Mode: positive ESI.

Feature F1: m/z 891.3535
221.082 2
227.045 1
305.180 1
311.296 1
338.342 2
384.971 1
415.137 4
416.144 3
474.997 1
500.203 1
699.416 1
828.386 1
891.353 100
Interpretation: Ion C53H58NaO7P2+, likely [M+Na]+ of C53H58O7P2; structure open. This ion alone may not settle the call. Estimated probability 0.71. Elutes at 1082 s.
Peaks: 227.045 = C8H13NaO4P+; 311.296 = C20H39O2+; 891.353 = precursor

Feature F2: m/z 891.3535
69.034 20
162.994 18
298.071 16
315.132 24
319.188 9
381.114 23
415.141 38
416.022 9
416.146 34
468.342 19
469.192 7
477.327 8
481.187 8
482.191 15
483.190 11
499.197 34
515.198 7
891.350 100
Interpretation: Ion C53H58NaO7P2+, likely [M+Na]+ of C53H58O7P2; structure open. This ion alone may not settle the call. Estimated probability 0.72. Elutes at 1082 s.
Peaks: 69.034 = C4H5O+; 891.350 = precursor

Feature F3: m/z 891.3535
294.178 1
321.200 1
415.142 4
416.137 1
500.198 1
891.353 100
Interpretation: Ion C53H58NaO7P2+, likely [M+Na]+ of C53H58O7P2; structure open. This ion alone may not settle the call. Estimated probability 0.72. Elutes at 1083 s.

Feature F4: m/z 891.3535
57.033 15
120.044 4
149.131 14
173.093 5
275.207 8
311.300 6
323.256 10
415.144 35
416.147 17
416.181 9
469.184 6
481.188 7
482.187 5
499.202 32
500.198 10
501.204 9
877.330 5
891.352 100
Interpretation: Low-mass fragments fit 57.033 C3H5O+. No formula scored well. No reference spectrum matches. Elutes at 1083 s.

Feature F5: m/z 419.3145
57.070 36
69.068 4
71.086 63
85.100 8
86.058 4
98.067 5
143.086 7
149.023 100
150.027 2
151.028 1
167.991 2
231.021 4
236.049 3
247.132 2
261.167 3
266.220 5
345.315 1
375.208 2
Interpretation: Formula candidates: C26H43O4+ 0.77. If right, neutral C26H42O4, [M+H]+. If C26H43O4+: fragments: 149.023 C8H5O3+, 143.086 C11H11+, 85.100 C6H13+, 71.086 C5H11+, 57.070 C4H9+. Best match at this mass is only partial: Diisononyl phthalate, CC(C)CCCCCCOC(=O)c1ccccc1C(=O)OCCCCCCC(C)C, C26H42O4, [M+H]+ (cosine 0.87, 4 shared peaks). Elutes at 1083 s.

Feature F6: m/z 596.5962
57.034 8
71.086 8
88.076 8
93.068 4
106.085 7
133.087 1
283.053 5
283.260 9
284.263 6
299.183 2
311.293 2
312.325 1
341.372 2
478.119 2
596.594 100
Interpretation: Best ion formula, uncertain: C38H78NO3+. A better scan would help confirm this. Estimated probability 0.73. Elutes at 1083 s.
Peaks: 57.034 = C3H5O+; 71.086 = C5H11+; 88.076 = C4H10NO+; 106.085 = C4H12NO2+; 311.293 = C20H39O2+; 312.325 = C20H42NO+; 596.594 = precursor

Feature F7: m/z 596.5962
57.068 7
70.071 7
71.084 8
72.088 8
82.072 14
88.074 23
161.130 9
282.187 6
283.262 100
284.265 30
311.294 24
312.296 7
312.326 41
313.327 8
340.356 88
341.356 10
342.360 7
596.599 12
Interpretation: The ion is C38H78NO3+. A better scan would help confirm this. Estimated probability 0.97. Elutes at 1084 s.
Peaks: 283.262 = C18H35O2+; 311.294 = C20H39O2+; 312.326 = C20H42NO+; 340.356 = C22H46NO+; 596.599 = precursor

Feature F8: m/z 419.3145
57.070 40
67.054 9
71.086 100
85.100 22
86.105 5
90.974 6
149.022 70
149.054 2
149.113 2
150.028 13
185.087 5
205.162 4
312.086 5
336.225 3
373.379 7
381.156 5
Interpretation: Ion C26H43O4+, likely [M+H]+ of C26H42O4; structure open. Class: Benzene and substituted derivatives. A better scan would help confirm this. Estimated probability 0.78. Elutes at 1085 s.
Structure candidates for C26H42O4 [M+H]+, most likely first: Diisononyl phthalate, CC(C)CCCCCCOC(=O)c1ccccc1C(=O)OCCCCCCC(C)C: 0.09; Octyl decyl phthalate, CCCCCCCCCCOC(=O)c1ccccc1C(=O)OCCCCCCCC: 0.04; 2-octadecoxycarbonylbenzoic acid, CCCCCCCCCCCCCCCCCCOC(=O)c1ccccc1C(=O)O: 0.03; none of these: 0.84
Peaks: 57.070 = C4H9+; 67.054 = C5H7+; 71.086 = C5H11+

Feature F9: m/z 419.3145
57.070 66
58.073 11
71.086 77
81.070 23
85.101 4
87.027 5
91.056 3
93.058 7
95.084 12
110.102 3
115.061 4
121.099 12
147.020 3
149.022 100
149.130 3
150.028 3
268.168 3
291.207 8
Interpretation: Low-mass fragments fit 81.070 C6H9+, 71.086 C5H11+, 57.070 C4H9+. No formula scored well. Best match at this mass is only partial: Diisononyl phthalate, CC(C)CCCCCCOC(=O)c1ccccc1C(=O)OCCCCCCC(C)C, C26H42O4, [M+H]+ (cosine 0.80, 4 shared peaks). Elutes at 1085 s.

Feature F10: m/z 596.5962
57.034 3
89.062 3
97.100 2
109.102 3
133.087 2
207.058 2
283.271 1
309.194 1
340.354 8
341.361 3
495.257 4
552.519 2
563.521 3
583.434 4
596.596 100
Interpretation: The ion is C38H78NO3+. A better scan would help confirm this. Elutes at 1089 s.

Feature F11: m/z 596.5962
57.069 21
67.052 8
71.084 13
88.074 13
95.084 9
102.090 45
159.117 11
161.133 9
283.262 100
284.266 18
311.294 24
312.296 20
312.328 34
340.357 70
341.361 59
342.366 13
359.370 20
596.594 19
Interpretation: Best ion formula, uncertain: C38H78NO3+. Estimated probability 0.59. Elutes at 1089 s.
Peaks: 57.069 = C4H9+; 102.090 = C5H12NO+; 159.117 = C12H15+; 161.133 = C12H17+; 283.262 = C18H35O2+; 311.294 = C20H39O2+; 340.357 = C22H46NO+; 596.594 = precursor

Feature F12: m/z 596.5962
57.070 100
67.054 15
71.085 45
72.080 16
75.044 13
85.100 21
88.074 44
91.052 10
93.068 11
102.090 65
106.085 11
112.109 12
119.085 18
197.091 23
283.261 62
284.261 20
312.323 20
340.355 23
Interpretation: Best ion formula, uncertain: C38H78NO3+. Elutes at 1089 s.

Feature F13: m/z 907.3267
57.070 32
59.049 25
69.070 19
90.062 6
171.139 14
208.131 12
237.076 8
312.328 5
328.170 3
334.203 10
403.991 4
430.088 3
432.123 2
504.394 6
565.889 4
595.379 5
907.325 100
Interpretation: Low-mass fragments fit 69.070 C5H9+, 59.049 C3H7O+, 57.070 C4H9+. No formula scored well. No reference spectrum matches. Elutes at 1090 s.

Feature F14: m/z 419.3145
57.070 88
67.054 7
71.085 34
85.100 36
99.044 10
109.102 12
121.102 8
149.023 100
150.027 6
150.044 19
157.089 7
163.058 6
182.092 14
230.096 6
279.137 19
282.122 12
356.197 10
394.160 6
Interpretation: Ion C26H43O4+, likely [M+H]+ of C26H42O4; structure open. Class: Benzene and substituted derivatives. A better scan would help confirm this. Estimated probability 0.78. Elutes at 1090 s.
Structure candidates for C26H42O4 [M+H]+, most likely first: Diisononyl phthalate, CC(C)CCCCCCOC(=O)c1ccccc1C(=O)OCCCCCCC(C)C: 0.09; Octyl decyl phthalate, CCCCCCCCCCOC(=O)c1ccccc1C(=O)OCCCCCCCC: 0.04; 2-octadecoxycarbonylbenzoic acid, CCCCCCCCCCCCCCCCCCOC(=O)c1ccccc1C(=O)O: 0.03; none of these: 0.84
Peaks: 57.070 = C4H9+; 67.054 = C5H7+; 71.085 = C5H11+; 99.044 = C5H7O2+; 109.102 = C8H13+; 149.023 = C8H5O3+

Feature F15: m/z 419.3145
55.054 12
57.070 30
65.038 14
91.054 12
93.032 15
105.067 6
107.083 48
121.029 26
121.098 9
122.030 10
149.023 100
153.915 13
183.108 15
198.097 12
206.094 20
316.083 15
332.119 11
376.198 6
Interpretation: Ion C26H43O4+, likely [M+H]+ of C26H42O4; structure open. Class: Benzene and substituted derivatives. Estimated probability 0.84. Elutes at 1090 s.
Structure candidates for C26H42O4 [M+H]+, most likely first: Diisononyl phthalate, CC(C)CCCCCCOC(=O)c1ccccc1C(=O)OCCCCCCC(C)C: 0.11; Octyl decyl phthalate, CCCCCCCCCCOC(=O)c1ccccc1C(=O)OCCCCCCCC: 0.05; 2-octadecoxycarbonylbenzoic acid, CCCCCCCCCCCCCCCCCCOC(=O)c1ccccc1C(=O)O: 0.03; none of these: 0.81
Peaks: 55.054 = C4H7+; 57.070 = C4H9+; 65.038 = C5H5+; 91.054 = C7H7+; 121.029 = C7H5O2+; 149.023 = C8H5O3+; 206.094 = C12H14O3+•

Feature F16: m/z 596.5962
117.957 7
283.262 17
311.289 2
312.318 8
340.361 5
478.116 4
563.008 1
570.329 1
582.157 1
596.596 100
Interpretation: Best ion formula, uncertain: C38H78NO3+. Elutes at 1090 s.

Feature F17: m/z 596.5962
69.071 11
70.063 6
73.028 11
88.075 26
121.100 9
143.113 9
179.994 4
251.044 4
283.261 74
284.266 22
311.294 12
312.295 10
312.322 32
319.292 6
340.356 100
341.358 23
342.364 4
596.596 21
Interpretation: The ion is C38H78NO3+. A better scan would help confirm this. Estimated probability 0.97. Elutes at 1091 s.
Peaks: 69.071 = C5H9+; 73.028 = C3H5O2+; 283.261 = C18H35O2+; 311.294 = C20H39O2+; 340.356 = C22H46NO+; 596.596 = precursor

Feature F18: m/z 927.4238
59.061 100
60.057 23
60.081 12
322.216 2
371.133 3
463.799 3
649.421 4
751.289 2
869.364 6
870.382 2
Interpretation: Low-mass fragments fit 60.081 C3H10N+, 59.061 C2H7N2+. No formula scored well. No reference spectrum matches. Elutes at 1092 s.

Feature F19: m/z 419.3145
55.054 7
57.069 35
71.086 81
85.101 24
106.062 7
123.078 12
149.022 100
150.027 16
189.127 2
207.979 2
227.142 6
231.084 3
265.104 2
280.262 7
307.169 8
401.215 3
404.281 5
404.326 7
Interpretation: Formula candidates: C26H43O4+ 0.71. If C26H43O4+: fragments: 227.142 C16H19O+, 149.022 C8H5O3+, 85.101 C6H13+, 71.086 C5H11+, 57.069 C4H9+, 55.054 C4H7+. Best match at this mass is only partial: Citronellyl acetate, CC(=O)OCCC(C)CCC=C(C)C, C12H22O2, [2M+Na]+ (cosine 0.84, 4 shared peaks). Elutes at 1094 s.

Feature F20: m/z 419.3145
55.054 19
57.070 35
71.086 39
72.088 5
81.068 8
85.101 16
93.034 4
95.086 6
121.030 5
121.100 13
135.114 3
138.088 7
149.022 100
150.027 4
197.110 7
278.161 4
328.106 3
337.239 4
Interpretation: Formula candidates: C26H43O4+ 0.80. If C26H43O4+: peaks explained: 149.022 C8H5O3+, 85.101 C6H13+, 71.086 C5H11+, 57.070 C4H9+, 55.054 C4H7+. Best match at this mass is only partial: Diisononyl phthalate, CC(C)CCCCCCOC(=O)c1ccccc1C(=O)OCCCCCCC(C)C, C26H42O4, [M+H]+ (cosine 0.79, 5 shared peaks). Elutes at 1094 s.

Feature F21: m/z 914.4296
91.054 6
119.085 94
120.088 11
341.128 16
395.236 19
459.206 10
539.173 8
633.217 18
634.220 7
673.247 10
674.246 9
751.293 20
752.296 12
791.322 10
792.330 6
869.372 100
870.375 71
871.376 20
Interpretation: Losses from the precursor: C2H7N to 869.372. Low-mass fragments fit 119.085 C9H11+, 91.054 C7H7+. No formula scored well. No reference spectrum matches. Elutes at 1095 s.

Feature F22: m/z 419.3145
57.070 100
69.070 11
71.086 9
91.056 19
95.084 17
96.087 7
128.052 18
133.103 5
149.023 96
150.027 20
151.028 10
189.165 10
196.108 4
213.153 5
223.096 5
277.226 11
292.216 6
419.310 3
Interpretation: Ion C26H43O4+, likely [M+H]+ of C26H42O4; structure open. Class: Benzene and substituted derivatives. Estimated probability 0.83. Elutes at 1096 s.
Structure candidates for C26H42O4 [M+H]+, most likely first: Diisononyl phthalate, CC(C)CCCCCCOC(=O)c1ccccc1C(=O)OCCCCCCC(C)C: 0.17; bis(2,6-dimethylheptan-2-yl) benzene-1,2-dicarboxylate, CC(C)CCCC(C)(C)OC(=O)c1ccccc1C(=O)OC(C)(C)CCCC(C)C: 0.04; Bis(3,5,5-trimethylhexyl) phthalate, CC(CCOC(=O)c1ccccc1C(=O)OCCC(C)CC(C)(C)C)CC(C)(C)C: 0.04; Octyl decyl phthalate, CCCCCCCCCCOC(=O)c1ccccc1C(=O)OCCCCCCCC: 0.03; bis(4,5-dimethylheptyl) benzene-1,2-dicarboxylate, CCC(C)C(C)CCCOC(=O)c1ccccc1C(=O)OCCCC(C)C(C)CC: 0.03; none of these: 0.69
Peaks: 57.070 = C4H9+; 69.070 = C5H9+; 71.086 = C5H11+; 149.023 = C8H5O3+; 189.165 = C14H21+; 223.096 = C12H15O4+; 419.310 = precursor

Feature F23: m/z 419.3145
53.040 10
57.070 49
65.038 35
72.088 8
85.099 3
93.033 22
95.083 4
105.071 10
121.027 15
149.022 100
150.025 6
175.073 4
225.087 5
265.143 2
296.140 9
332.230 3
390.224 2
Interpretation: Ion C26H43O4+, likely [M+H]+ of C26H42O4; structure open. Class: Benzene and substituted derivatives. A better scan would help confirm this. Estimated probability 0.77. Elutes at 1096 s.
Structure candidates for C26H42O4 [M+H]+, most likely first: Diisononyl phthalate, CC(C)CCCCCCOC(=O)c1ccccc1C(=O)OCCCCCCC(C)C: 0.15; bis(2,6-dimethylheptan-2-yl) benzene-1,2-dicarboxylate, CC(C)CCCC(C)(C)OC(=O)c1ccccc1C(=O)OC(C)(C)CCCC(C)C: 0.03; Bis(3,5,5-trimethylhexyl) phthalate, CC(CCOC(=O)c1ccccc1C(=O)OCCC(C)CC(C)(C)C)CC(C)(C)C: 0.03; Octyl decyl phthalate, CCCCCCCCCCOC(=O)c1ccccc1C(=O)OCCCCCCCC: 0.03; bis(4,5-dimethylheptyl) benzene-1,2-dicarboxylate, CCC(C)C(C)CCCOC(=O)c1ccccc1C(=O)OCCCC(C)C(C)CC: 0.03; none of these: 0.73
Peaks: 57.070 = C4H9+; 65.038 = C5H5+; 93.033 = C6H5O+; 149.022 = C8H5O3+

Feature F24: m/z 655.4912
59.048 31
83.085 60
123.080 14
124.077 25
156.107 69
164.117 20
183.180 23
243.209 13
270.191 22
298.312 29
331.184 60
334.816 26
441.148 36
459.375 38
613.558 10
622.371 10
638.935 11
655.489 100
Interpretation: Low-mass fragments fit 83.085 C6H11+, 59.048 C3H7O+. No formula scored well. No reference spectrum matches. Elutes at 1098 s.

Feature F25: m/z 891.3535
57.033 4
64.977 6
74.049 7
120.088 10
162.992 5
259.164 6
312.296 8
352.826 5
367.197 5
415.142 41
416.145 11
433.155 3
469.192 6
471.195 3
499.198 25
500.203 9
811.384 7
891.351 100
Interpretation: Losses from the precursor: HPO3 to 811.384. Low-mass fragments fit 57.033 C3H5O+. No formula scored well. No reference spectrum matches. Elutes at 1099 s.

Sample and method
Listed for the study as a whole: Tolypocladium inflatum, Tolypocladium geodes, Tolypocladium cylindrosporum, Tolypocladium tundrense
Acquired on: 6545 Q-TOF LC/MS
Preparation in this study: Fungal extracts were prefractionated and further separated by HPLC; fractions analysed on an Agilent 6545 Q-TOF LC/MS.
Project: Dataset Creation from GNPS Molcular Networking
